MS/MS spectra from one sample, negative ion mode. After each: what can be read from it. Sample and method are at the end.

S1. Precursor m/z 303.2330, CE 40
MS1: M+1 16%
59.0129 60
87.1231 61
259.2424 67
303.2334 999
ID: Assigned ions: 259.2424 C19H31-, 59.0129 C2H3O2-. Likely formula C20H32O2 ([M-H]-, ion C20H31O2-). Likely class: Fatty Acyls. Eluted at 12.5 min.

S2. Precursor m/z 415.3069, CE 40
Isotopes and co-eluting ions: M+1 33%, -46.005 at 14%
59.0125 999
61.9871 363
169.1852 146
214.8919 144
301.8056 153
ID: Tentative composition C23H43O6-. This scan alone may not settle the call. Eluted at 12.5 min.

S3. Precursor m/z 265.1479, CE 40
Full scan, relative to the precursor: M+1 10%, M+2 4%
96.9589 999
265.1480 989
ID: Likely formula C12H26O4S ([M-H]-, ion C12H25O4S-). Eluted at 12.6 min.

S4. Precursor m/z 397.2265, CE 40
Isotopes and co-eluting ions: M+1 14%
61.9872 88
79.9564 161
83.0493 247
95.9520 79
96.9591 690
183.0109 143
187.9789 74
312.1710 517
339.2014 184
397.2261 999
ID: Tentative composition C18H37O7S-. The call may need more than this one scan. Eluted at 12.6 min.

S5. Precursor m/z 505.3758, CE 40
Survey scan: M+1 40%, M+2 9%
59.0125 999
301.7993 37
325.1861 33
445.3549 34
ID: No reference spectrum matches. Formula candidates: C28H49N4O4- (50% of fragment height). Eluted at 12.6 min.

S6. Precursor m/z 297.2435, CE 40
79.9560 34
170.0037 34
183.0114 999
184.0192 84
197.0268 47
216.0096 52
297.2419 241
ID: Likely formula C18H34O3 ([M-H]-, ion C18H33O3-). The spectrum may be mixed. Eluted at 12.6 min.

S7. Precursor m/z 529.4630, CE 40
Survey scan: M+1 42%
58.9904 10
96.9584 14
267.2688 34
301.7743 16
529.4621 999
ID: Tentative composition C35H61O3-. Eluted at 12.6 min.

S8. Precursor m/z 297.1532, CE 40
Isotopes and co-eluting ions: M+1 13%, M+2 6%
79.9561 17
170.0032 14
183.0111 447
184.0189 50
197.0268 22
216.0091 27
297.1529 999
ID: Tentative composition C16H25O3S-. This scan alone may not settle the call. Eluted at 12.6 min.

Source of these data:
Instrument: Thermo Q Exactive HF hybrid Orbitrap
This injection: run type: blank
Project: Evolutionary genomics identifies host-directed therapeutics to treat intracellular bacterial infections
